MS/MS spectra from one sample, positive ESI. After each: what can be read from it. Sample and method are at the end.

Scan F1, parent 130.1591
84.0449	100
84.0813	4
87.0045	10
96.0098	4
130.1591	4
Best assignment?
The ion is C8H20N+. Much of the strong signal is not assigned to this ion. The spectrum may be mixed. RT = 440 s Collision energy 30.

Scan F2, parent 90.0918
70.0658	6
72.0451	22
72.0814	100	C4H10N+ (loss of H2O)
90.0918	62	C4H12NO+ precursor
Annotation?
Likely Dimethylethanolamine, CN(C)CCO (C4H11NO, [M+H]+). Class: Organonitrogen compounds. The spectrum may be mixed. RT = 441 s Collision energy 30.
Candidates for C4H11NO [M+H]+, with the chance of each: 0.76 Dimethylethanolamine, CN(C)CCO | 0.24 something else

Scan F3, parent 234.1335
72.0451	5	C3H6NO+
88.0398	6	C3H6NO2+
103.0757	5	C5H11O2+
104.0710	100	C4H10NO2+
130.0501	7	C5H8NO3+
184.0970	8	C9H14NO3+ (loss of CH6O2)
198.1127	5	C10H16NO3+ (loss of 2 H2O)
202.1074	9	C9H16NO4+ (loss of CH4O)
216.1227	11	C10H18NO4+ (loss of H2O)
234.1317	6	C10H20NO5+ precursor
What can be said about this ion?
Tentatively Methyl pantothenate, COC(=O)CCNC(=O)C(O)C(C)(C)CO (C10H19NO5, [M+H]+). RT = 441 s Collision energy 30.
Candidates for C10H19NO5 [M+H]+, with the chance of each: 0.65 Methyl pantothenate, COC(=O)CCNC(=O)C(O)C(C)(C)CO | 0.35 something else

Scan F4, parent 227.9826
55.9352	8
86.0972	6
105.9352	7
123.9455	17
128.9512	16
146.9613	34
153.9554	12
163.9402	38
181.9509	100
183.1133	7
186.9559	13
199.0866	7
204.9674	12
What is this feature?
Likely inorganic or metal-containing ion. RT = 442 s Collision energy 30.

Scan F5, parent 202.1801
57.0707	12	C4H9+
62.0608	100	C2H8NO+
81.0703	5	C6H9+
85.0654	8	C5H9O+
102.0917	9	C5H12NO+
123.1170	24	C9H15+ (loss of C2H9NO2)
146.1176	6	C7H16NO2+ (loss of C4H8)
156.0386	25
202.1802	38	C11H24NO2+ precursor
Identity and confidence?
Likely 4-Hydroxy-1-(2-hydroxyethyl)-2,2,6,6-tetramethylpiperidine, CC1(C)CC(O)CC(C)(C)N1CCO (C11H23NO2, [M+H]+). RT = 442 s Collision energy 30.
Candidates for C11H23NO2 [M+H]+, with the chance of each: 0.84 4-Hydroxy-1-(2-hydroxyethyl)-2,2,6,6-tetramethylpiperidine, CC1(C)CC(O)CC(C)(C)N1CCO | 0.16 something else

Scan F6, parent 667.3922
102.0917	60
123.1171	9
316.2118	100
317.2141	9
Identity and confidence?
Low-mass fragments fit 123.1171 C9H15+, 102.0917 C5H12NO+. No formula scored well. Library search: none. RT = 443 s Collision energy 30.

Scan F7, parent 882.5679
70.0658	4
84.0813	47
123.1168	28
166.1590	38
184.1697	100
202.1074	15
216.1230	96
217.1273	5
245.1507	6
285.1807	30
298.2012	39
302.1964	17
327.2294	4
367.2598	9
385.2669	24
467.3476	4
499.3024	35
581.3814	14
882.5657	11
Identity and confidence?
Low-mass fragments fit 166.1590 C11H20N+, 123.1168 C9H15+, 84.0813 C5H10N+. Possible markers: 84.0813 (lysine or pipecolate immonium). No formula scored well. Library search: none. RT = 443 s Collision energy 30.

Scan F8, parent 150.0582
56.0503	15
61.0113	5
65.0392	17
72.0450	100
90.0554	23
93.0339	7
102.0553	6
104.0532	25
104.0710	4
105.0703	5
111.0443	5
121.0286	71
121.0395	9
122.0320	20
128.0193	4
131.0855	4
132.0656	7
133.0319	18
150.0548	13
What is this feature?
Low-mass fragments fit 102.0553 C4H8NO2+, 90.0554 C3H8NO2+, 72.0450 C3H6NO+. No formula scored well. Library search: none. The spectrum may be mixed. RT = 443 s Collision energy 30.

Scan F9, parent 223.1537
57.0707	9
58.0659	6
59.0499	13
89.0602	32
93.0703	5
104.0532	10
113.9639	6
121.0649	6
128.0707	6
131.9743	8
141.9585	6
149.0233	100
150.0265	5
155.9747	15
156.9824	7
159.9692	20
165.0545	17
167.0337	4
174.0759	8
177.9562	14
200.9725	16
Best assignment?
Likely formula C10H22O5 ([M+H]+, ion C10H23O5+). Much of the strong signal is not assigned to this ion. The spectrum may be mixed. RT = 443 s Collision energy 30.

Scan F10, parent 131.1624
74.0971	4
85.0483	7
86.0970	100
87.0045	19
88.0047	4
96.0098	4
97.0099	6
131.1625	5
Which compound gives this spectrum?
Best ion formula, uncertain: C8H20N+. The selected precursor is its M+1 isotope peak. The spectrum may be mixed. RT = 445 s Collision energy 30.

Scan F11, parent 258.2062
62.0609	9	C2H8NO+
69.0706	12	C5H9+
95.0863	7	C7H11+
102.0917	100	C5H12NO+
123.1169	33	C9H15+
140.0684	4
144.0813	6
158.0272	4
185.1541	4	C11H21O2+ (loss of C3H7NO)
258.2062	47	C14H28NO3+ precursor
What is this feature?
Likely formula C14H27NO3 ([M+H]+, ion C14H28NO3+). RT = 446 s Collision energy 30.
Candidates for C14H27NO3 [M+H]+, with the chance of each: 0.06 CCC(=O)OC1CC(C)(C)N(CCO)C(C)(C)C1 (in silico) | 0.06 CCOC(=O)C1CC(C)(C)N(CCO)C(C)(C)C1 | 0.88 something else

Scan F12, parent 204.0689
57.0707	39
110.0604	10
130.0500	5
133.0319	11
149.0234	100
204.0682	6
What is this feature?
Best ion formula, uncertain: C8H14NO3S+. This ion alone may not settle the call. Much of the strong signal is not assigned to this ion. RT = 446 s Collision energy 30.

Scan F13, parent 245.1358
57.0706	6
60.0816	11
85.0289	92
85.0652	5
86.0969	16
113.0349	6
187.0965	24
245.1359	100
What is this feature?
Low-mass fragments fit 86.0969 C5H12N+. Possible markers: 86.0969 (leucine or isoleucine immonium). No formula scored well. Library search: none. RT = 446 s Collision energy 30.

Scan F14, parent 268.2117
59.0499	37	C3H7O+
89.0602	54	C4H9O2+
103.0757	56	C5H11O2+
123.1171	5	C9H15+
136.0619	100
137.0652	5
147.1015	27	C7H15O3+
161.1171	6
223.1544	22	C10H23O5+ (loss of C2H7N)
Annotation?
Best ion formula, uncertain: C12H30NO5+. This spectrum alone may not be enough to confirm it. RT = 447 s Collision energy 30.

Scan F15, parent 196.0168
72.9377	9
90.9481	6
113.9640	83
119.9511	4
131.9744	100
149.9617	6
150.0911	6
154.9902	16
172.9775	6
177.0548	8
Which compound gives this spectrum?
Likely inorganic or metal-containing ion. RT = 448 s Collision energy 30.

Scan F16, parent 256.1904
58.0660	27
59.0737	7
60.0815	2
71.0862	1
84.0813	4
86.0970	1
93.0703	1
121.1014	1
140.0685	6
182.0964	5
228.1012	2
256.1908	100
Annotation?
Low-mass fragments fit 84.0813 C5H10N+, 60.0815 C3H10N+. No formula scored well. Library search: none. RT = 449 s Collision energy 30.

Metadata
Sample origin: Mus musculus
Mass spectrometer: Thermo Q Exactive Orbitrap
Sample metadata: strain: C57BL/6; treatment: sham surgery; material: kidney; time: day 21 after surgery; method: positive mode
Dataset: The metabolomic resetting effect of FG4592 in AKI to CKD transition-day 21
